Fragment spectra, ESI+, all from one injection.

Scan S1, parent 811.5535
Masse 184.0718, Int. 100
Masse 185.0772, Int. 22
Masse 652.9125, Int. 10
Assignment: A weak lead: PC 36:6;O, C44H76NO9P, [M+NH4]+. Eluted at 374 s.

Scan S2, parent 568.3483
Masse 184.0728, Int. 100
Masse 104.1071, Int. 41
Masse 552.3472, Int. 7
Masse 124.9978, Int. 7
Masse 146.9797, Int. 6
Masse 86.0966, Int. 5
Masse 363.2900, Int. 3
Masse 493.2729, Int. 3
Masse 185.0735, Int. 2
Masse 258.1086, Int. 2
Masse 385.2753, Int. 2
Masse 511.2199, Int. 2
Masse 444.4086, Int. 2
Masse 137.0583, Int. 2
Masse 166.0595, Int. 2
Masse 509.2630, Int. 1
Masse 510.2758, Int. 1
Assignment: Likely the lipid LPC 22:6 (C30H50NO7P, [M+H]+). Eluted at 385 s.

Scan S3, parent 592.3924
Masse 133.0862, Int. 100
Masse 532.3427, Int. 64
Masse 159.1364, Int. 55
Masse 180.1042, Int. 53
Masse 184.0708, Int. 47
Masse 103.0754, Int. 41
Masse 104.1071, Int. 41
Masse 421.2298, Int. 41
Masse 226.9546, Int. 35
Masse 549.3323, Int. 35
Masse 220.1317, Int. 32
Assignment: A weak lead: PC 22:1, C30H59NO8P, [M]+. A better scan would help confirm this. Eluted at 407 s.

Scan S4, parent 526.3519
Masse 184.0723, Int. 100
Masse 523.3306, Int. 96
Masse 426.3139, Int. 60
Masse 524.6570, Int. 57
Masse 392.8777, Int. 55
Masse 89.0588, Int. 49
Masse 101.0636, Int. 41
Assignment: Composition C25H53NO8P+; not identified further. A better scan would help confirm this. Eluted at 415 s.

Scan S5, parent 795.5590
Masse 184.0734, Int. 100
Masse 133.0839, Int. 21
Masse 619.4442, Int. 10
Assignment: C44H80N2O8P+; most likely C44H76NO8P as [M+NH4]+. No structure assigned. Eluted at 416 s.

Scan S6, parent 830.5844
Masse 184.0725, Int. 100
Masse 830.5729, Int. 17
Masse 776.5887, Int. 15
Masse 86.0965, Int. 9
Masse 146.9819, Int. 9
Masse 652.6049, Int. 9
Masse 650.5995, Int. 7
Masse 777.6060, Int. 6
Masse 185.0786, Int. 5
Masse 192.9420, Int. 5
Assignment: Best ion formula, uncertain: C45H85NO10P+. Eluted at 464 s.

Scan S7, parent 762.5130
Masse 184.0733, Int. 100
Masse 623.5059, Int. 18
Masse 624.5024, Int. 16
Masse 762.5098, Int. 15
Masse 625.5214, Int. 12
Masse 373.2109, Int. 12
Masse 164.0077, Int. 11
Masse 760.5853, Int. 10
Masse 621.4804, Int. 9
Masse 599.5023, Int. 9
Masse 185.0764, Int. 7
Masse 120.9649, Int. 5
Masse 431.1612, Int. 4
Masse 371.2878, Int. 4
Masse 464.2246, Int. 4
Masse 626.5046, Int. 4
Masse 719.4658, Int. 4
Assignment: Best ion formula, uncertain: C41H74NNaO8P+. Eluted at 474 s.

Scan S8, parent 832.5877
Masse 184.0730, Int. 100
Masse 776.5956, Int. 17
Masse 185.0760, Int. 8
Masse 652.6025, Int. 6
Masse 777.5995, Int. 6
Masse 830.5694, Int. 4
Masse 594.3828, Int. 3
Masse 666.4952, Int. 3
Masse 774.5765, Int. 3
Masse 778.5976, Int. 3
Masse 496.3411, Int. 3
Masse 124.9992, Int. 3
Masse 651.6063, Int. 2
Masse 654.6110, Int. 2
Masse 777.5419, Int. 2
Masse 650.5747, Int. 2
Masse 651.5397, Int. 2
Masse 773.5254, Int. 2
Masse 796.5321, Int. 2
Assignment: A weak lead: PC 40:7, C48H82NO8P, [M+H]+. A better scan would help confirm this. Eluted at 493 s.

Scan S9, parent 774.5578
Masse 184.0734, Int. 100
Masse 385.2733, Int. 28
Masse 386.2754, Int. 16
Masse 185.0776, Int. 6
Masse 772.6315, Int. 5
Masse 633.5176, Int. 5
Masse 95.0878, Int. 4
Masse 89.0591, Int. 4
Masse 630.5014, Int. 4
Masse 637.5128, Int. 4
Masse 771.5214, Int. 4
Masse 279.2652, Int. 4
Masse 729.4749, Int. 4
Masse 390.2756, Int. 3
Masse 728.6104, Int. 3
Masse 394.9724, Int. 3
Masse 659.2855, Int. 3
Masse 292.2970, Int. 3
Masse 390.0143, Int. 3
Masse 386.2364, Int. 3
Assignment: A weak lead: PC 34:2;O, C42H80NO9P, [M+H]+. Eluted at 496 s.

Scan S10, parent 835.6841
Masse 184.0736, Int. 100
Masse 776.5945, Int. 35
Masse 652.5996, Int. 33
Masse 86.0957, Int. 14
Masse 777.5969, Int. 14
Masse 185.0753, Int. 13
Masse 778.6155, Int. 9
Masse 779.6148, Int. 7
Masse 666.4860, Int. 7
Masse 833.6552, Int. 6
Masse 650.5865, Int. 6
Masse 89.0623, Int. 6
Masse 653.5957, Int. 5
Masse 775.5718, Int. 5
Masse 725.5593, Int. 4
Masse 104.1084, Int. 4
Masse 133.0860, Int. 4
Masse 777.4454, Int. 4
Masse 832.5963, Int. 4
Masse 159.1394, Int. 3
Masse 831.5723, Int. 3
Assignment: Best ion formula, uncertain: C46H96N2O8P+. A better scan would help confirm this. Eluted at 500 s.

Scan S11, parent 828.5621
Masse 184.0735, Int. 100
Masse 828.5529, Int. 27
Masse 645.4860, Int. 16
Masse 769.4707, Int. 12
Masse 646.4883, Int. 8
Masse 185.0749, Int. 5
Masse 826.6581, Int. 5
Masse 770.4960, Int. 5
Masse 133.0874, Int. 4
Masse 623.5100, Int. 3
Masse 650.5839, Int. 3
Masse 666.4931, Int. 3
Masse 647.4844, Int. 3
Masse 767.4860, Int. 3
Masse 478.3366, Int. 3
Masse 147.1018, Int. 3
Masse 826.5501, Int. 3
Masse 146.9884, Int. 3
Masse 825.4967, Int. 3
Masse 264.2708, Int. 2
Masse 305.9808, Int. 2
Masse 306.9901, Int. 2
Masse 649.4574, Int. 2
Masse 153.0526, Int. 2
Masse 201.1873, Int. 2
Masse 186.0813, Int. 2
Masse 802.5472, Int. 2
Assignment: C48H79NO8P+; most likely C48H78NO8P as [M+H]+. No structure assigned. Eluted at 509 s.

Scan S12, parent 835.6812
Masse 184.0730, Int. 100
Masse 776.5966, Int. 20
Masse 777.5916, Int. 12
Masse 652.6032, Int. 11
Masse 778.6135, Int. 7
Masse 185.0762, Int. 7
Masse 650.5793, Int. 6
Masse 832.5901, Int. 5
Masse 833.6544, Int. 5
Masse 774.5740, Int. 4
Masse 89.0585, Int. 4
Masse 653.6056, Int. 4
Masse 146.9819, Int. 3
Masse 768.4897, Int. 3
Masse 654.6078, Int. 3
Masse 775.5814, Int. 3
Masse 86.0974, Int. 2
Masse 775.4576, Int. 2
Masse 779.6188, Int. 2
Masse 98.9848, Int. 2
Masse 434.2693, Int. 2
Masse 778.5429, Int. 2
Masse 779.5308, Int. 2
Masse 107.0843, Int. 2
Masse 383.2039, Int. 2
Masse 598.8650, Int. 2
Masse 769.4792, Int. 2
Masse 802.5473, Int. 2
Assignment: Best ion formula, uncertain: C46H94N2O8P+. The selected precursor is its M+2 isotope peak. Eluted at 532 s.

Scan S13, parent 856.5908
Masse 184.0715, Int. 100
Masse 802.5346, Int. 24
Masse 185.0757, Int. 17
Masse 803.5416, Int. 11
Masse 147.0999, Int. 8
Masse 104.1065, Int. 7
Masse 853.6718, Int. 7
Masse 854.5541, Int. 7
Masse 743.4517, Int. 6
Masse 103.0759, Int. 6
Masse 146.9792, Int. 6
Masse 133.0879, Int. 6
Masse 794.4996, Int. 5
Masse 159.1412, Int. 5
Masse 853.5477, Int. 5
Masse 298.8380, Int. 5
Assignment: C50H83NO8P+; most likely C50H84NO9P as [M+H-H2O]+. No structure assigned. Eluted at 536 s.

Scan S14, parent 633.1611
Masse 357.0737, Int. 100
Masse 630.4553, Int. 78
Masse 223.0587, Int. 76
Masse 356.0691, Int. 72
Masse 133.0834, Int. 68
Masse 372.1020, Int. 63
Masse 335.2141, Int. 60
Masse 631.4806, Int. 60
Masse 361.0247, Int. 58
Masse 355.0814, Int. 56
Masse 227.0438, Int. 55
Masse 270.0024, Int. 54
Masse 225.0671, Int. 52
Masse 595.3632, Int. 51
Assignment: Reads as siloxane background ion. A better scan would help confirm this. Eluted at 540 s.

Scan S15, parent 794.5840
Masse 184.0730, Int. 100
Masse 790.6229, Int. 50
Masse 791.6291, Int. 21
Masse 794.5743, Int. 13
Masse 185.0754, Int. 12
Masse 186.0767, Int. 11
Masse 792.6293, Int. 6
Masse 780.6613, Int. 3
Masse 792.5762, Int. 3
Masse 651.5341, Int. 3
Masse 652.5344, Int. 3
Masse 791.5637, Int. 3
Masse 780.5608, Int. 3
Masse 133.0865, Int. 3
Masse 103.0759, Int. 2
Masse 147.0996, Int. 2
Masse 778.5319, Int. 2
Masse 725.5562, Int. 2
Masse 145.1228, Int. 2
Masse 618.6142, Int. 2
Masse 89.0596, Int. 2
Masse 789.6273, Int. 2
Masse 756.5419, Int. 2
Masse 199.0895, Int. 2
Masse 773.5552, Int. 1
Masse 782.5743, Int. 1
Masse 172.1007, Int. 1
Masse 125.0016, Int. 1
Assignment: Best ion formula, uncertain: C44H86KNO6P+. This ion alone may not settle the call. Eluted at 546 s.

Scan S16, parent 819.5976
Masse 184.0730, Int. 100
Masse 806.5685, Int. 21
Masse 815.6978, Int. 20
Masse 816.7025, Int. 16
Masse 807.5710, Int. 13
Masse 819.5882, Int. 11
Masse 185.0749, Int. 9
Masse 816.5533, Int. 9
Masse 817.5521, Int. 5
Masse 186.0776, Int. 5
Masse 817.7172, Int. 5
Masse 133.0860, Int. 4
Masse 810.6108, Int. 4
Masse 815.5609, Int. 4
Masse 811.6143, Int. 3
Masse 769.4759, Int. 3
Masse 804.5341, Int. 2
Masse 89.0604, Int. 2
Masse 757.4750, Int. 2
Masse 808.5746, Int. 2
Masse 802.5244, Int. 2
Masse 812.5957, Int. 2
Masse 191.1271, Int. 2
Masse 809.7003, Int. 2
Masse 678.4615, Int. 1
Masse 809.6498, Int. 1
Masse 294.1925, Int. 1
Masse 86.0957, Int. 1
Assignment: A weak lead: PC 36:2;O2, C44H84NO10P, [M+H]+. The selected precursor is its M+1 isotope peak. Eluted at 560 s.

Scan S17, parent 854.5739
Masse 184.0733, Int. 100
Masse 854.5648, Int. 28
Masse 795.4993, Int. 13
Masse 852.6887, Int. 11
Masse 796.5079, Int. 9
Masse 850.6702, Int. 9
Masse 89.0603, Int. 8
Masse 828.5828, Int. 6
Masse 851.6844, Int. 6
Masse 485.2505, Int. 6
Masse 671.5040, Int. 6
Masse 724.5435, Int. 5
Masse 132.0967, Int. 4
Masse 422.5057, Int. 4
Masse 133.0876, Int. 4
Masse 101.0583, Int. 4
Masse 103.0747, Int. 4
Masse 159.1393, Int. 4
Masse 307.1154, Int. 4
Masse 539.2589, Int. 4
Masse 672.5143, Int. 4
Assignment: Neutral losses: C3H9N to 795.4993. Best ion formula, uncertain: C48H82NNaO8P+. Eluted at 563 s.

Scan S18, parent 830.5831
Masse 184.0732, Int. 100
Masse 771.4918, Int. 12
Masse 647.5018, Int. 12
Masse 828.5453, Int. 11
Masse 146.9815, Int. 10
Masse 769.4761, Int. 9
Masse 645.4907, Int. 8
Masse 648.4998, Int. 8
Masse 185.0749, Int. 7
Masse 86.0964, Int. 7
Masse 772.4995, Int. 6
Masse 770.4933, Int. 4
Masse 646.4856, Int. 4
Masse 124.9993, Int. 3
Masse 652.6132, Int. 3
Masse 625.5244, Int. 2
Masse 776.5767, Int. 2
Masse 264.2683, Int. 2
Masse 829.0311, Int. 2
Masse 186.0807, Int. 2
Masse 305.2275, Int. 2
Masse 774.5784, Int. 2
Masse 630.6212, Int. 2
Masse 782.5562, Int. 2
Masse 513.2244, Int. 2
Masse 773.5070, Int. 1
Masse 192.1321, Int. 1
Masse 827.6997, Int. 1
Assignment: Best ion formula, uncertain: C45H85NO10P+. Eluted at 598 s.

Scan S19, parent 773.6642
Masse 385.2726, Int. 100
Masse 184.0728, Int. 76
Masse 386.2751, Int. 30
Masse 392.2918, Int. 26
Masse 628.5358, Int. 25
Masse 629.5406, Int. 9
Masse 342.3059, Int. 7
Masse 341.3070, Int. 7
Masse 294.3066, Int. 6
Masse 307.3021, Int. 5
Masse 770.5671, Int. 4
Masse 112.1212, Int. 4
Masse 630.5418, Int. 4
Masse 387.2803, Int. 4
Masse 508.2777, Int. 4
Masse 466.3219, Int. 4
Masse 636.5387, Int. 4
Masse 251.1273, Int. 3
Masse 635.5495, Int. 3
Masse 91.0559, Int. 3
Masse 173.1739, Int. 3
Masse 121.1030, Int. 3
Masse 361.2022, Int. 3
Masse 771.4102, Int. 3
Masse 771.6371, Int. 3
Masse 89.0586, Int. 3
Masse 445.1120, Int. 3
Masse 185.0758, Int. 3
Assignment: Likely the lipid SM 39:1;O2 (C44H89N2O6P, [M+H]+). Eluted at 623 s.

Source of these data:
Sample origin: Homo sapiens
Instrument: maXis
Preparation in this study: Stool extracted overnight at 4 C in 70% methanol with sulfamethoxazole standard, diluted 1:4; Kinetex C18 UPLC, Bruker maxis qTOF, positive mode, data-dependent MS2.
Sample metadata: clinical group: inflammatory bowel disease; material: blood serum
Dataset: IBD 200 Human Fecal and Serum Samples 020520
Tags: human, fecal, IBD
Repository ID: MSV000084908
